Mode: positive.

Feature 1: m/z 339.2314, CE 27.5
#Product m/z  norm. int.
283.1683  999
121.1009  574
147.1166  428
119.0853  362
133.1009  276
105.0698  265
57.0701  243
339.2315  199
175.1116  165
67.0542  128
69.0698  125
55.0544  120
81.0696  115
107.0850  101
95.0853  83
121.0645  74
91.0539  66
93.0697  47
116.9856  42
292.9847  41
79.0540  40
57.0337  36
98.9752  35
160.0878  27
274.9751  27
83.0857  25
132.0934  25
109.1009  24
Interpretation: Losses from the precursor: C4H8 to 283.1683. Formula candidates: C23H31O2+ 0.89. Under C23H31O2+: peaks explained: 283.1683 C19H23O2+, 175.1116 C12H15O+, 147.1166 C11H15+, 133.1009 C10H13+, 121.1009 C9H13+, 121.0645 C8H9O+, 119.0853 C9H11+, 107.0850 C8H11+, 105.0698 C8H9+, 95.0853 C7H11+, 93.0697 C7H9+, 91.0539 C7H7+, 81.0696 C6H9+, 79.0540 C6H7+, 69.0698 C5H9+, 67.0542 C5H7+, 57.0701 C4H9+, 55.0544 C4H7+.

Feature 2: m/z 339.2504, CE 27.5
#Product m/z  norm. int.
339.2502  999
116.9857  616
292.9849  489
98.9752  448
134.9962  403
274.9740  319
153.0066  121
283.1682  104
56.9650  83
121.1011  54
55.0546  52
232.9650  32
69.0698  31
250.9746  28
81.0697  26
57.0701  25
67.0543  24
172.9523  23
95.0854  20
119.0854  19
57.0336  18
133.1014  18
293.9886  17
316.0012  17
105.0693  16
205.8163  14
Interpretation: Low-mass fragments fit 121.1011 C9H13+, 69.0698 C5H9+, 55.0546 C4H7+.

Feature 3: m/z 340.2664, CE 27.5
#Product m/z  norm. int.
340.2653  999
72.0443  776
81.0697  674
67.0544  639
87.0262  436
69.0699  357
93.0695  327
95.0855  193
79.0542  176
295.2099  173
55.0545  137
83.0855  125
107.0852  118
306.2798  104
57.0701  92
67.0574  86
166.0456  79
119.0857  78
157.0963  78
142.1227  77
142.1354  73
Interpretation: Low-mass fragments fit 142.1227 C8H16NO+, 119.0857 C9H11+, 107.0852 C8H11+, 95.0855 C7H11+, 93.0695 C7H9+, 83.0855 C6H11+, 81.0697 C6H9+, 79.0542 C6H7+, 72.0443 C3H6NO+, 69.0699 C5H9+, 67.0544 C5H7+, 57.0701 C4H9+, 55.0545 C4H7+. Formula candidates: C20H38NOS+ 0.40.

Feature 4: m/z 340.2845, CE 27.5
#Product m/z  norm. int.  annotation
62.0602  999  C2H8NO+
67.0543  281  C5H7+
81.0698  260  C6H9+
322.2737  229  C20H36NO2+
340.2844  224  C20H38NO3+ precursor
69.0699  208  C5H9+
55.0546  185  C4H7+
79.0540  146  C6H7+
196.1332  127  C11H18NO2+
95.0854  125  C7H11+
93.0697  102  C7H9+
107.0854  96  C8H11+
214.1434  85  C11H20NO3+
109.1010  75  C8H13+
172.9522  61
57.0700  57  C4H9+
91.0541  55  C7H7+
124.1117  54  C8H14N+
83.0853  51  C6H11+
116.9858  47
135.1165  46  C10H15+
190.9623  45
121.1010  42  C9H13+
134.9961  27
97.1012  25
98.9751  25
55.0180  23
323.2563  22
Interpretation: Tentatively the lipid NAE 18:2;O (C20H37NO3, [M+H]+). Estimated probability 0.52.

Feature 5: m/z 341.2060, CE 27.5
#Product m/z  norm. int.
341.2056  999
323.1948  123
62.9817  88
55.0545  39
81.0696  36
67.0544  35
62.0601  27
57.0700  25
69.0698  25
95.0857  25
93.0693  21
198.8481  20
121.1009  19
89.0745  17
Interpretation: Losses from the precursor: H2O to 323.1948. Low-mass fragments fit 121.1009 C9H13+, 95.0857 C7H11+, 93.0693 C7H9+, 81.0696 C6H9+, 69.0698 C5H9+, 67.0544 C5H7+, 62.0601 C2H8NO+, 57.0700 C4H9+, 55.0545 C4H7+.

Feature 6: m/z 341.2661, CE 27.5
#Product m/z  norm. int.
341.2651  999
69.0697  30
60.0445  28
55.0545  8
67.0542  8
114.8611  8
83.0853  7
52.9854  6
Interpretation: Low-mass fragments fit 83.0853 C6H11+, 69.0697 C5H9+, 67.0542 C5H7+, 60.0445 C2H6NO+, 55.0545 C4H7+.

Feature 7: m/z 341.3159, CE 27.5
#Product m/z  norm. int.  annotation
103.0864  999  C4H11N2O+
57.0701  247  C4H9+
71.0854  241  C5H11+
95.0854  190  C7H11+
81.0697  136  C6H9+
85.1010  110  C6H13+
296.2579  103  C18H34NO2+
239.2360  86  C16H31O+
69.0699  45  C5H9+
86.0597  40  C4H8NO+
109.1011  39
58.0652  38
67.0544  36
83.0855  31
55.0545  30
79.0541  29
123.1171  25
107.0854  24
168.8304  21
229.1624  21
72.0441  20
72.0804  17
Interpretation: Ion C20H41N2O2+, likely [M+H]+ of C20H40N2O2; structure open. Class: Carboxylic acids and derivatives. Estimated probability 0.84.

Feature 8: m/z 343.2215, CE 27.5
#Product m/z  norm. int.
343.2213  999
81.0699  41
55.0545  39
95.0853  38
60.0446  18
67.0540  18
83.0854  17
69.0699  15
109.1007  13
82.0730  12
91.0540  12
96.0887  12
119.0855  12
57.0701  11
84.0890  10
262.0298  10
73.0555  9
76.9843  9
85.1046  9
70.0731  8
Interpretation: Low-mass fragments fit 119.0855 C9H11+, 109.1007 C8H13+, 95.0853 C7H11+, 91.0540 C7H7+, 83.0854 C6H11+, 81.0699 C6H9+, 69.0699 C5H9+, 67.0540 C5H7+, 60.0446 C2H6NO+, 57.0701 C4H9+, 55.0545 C4H7+. Formula candidates: C17H31N2O5+ 0.19.

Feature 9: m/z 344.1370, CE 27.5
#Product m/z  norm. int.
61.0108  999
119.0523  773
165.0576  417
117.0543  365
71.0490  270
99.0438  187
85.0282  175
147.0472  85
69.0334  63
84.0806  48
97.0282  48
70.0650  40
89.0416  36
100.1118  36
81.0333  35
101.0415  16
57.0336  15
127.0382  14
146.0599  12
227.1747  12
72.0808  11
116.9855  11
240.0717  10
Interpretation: Formula candidates: C12H26NO8S+ 0.88. Under C12H26NO8S+: fragments: 165.0576 C6H13O3S+, 147.0472 C6H11O2S+, 119.0523 C5H11OS+, 117.0543 C5H9O3+, 99.0438 C5H7O2+, 97.0282 C5H5O2+, 85.0282 C4H5O2+, 71.0490 C4H7O+, 69.0334 C4H5O+, 61.0108 C2H5S+.

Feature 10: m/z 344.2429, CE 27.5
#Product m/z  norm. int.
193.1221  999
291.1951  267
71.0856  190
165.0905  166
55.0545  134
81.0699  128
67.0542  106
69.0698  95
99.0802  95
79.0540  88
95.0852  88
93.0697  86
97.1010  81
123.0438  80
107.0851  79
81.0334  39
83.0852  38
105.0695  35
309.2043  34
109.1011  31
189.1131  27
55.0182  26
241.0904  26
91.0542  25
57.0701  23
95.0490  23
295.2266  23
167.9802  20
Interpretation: Best ion formula, uncertain: C18H34NO5+. Much of the strong signal is not assigned to this ion.

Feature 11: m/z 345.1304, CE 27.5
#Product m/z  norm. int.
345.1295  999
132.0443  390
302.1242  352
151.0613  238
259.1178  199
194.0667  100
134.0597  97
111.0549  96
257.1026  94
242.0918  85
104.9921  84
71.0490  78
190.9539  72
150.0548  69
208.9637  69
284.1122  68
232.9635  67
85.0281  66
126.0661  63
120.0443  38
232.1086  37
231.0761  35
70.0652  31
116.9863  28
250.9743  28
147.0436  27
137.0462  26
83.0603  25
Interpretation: Losses from the precursor: HNCO to 302.1242. Formula candidates: C15H17N6O4+ 0.62. The first would be C15H16N6O4 as [M+H]+. Under C15H17N6O4+: peaks explained: 302.1242 C14H16N5O3+, 259.1178 C13H15N4O2+, 257.1026 C13H13N4O2+, 242.0918 C13H12N3O2+, 232.1086 C12H14N3O2+, 231.0761 C12H11N2O3+, 194.0667 C7H8N5O2+, 151.0613 C6H7N4O+, 150.0548 C8H8NO2+, 147.0436 C9H7O2+, 137.0462 C5H5N4O+, 134.0597 C8H8NO+, 132.0443 C8H6NO+, 126.0661 C5H8N3O+, 120.0443 C7H6NO+, 111.0549 C5H7N2O+, 85.0281 C4H5O2+, 83.0603 C4H7N2+, 71.0490 C4H7O+, 70.0652 C4H8N+.

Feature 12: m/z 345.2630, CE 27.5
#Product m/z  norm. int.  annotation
71.0491  999  C4H7O+
81.0697  496  C6H9+
67.0543  315  C5H7+
95.0853  287  C7H11+
93.0697  284  C7H9+
104.9922  262
107.0856  203  C8H11+
79.0540  187  C6H7+
227.1645  173  C13H23O3+
91.0540  140  C7H7+
55.0545  135  C4H7+
105.0696  132  C8H9+
121.1009  129  C9H13+
262.9810  129
131.0853  113  C10H11+
109.1010  111  C8H13+
117.0696  108  C9H9+
285.1838  107
313.1052  100
119.0848  88  C9H11+
83.0854  57  C6H11+
69.0697  56  C5H9+
159.1168  55  C12H15+
97.0646  51  C6H9O+
135.1165  51  C10H15+
107.0487  47  C7H7O+
145.1006  43  C11H13+
177.1269  42  C12H17O+
Interpretation: Probably FA 18:1;O3 methyl ester, C19H36O5, as [M+H]+. Estimated probability 0.76.

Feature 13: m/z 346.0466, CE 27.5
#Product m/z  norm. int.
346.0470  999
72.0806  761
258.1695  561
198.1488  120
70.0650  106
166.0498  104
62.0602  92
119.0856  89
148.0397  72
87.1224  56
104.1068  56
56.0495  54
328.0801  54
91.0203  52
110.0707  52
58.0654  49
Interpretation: Low-mass fragments fit 119.0856 C9H11+, 110.0707 C5H8N3+, 104.1068 C5H14NO+, 72.0806 C4H10N+, 70.0650 C4H8N+, 62.0602 C2H8NO+, 58.0654 C3H8N+, 56.0495 C3H6N+.

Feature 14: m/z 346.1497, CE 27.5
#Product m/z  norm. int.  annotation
85.0283  999  C4H5O2+
107.0490  741  C7H7O+
97.0282  397  C5H5O2+
69.0335  253  C4H5O+
145.0493  190  C6H9O4+
110.0710  170
190.9537  166
81.0333  161  C5H5O+
127.0388  145  C6H7O3+
61.0284  143  C2H5O2+
86.0960  140
149.0599  137  C9H9O2+
84.0443  134
72.0806  130
208.9635  127
70.0650  116
109.0282  112  C6H5O2+
180.0867  104  C6H14NO5+
232.9628  62
250.9752  56
87.0441  54  C4H7O2+
172.9431  53
167.0697  49  C9H11O3+
55.0181  48  C3H3O+
98.9749  47
162.0545  47  C9H8NO2+
73.0283  44  C3H5O2+
56.9650  41
Interpretation: [M+NH4]+ of C15H20O8; a weak lead is O=C(O)CCc1ccc(OC2OC(CO)C(O)C(O)C2O)cc1 or something close to it. Class: Organooxygen compounds. Estimated probability 0.60.
Chance of each structure for C15H20O8 [M+NH4]+: O=C(O)CCc1ccc(OC2OC(CO)C(O)C(O)C2O)cc1 0.60 | COC(=O)Cc1ccc(OC2OC(CO)C(O)C(O)C2O)cc1 0.04 | other 0.36

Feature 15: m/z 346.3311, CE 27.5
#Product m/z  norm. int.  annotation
346.3309  999  C20H44NO3+ precursor
284.2941  708  C18H38NO+
88.0755  362  C4H10NO+
70.0651  359  C4H8N+
102.0912  225  C5H12NO+
57.0701  149  C4H9+
71.0855  56  C5H11+
328.3195  39  C20H42NO2+
58.0653  29  C3H8N+
150.1122  12
132.1021  10
85.1008  9
285.2962  9
311.7160  9
74.0598  8
Interpretation: [M+H]+ of C20H43NO3; a weak lead is 2-[2-(2-hydroxyethoxy)ethyl-tetradecylamino]ethanol, CCCCCCCCCCCCCCN(CCO)CCOCCO or something close to it. Estimated probability 0.54.
Chance of each structure for C20H43NO3 [M+H]+: 2-[2-(2-hydroxyethoxy)ethyl-tetradecylamino]ethanol, CCCCCCCCCCCCCCN(CCO)CCOCCO 0.54 | other 0.46

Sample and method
Source given for the study: Zea mays
MS platform: Q Exactive
Dataset: Reference metabolome of Zea mays, several tissues, redundant spectra removed
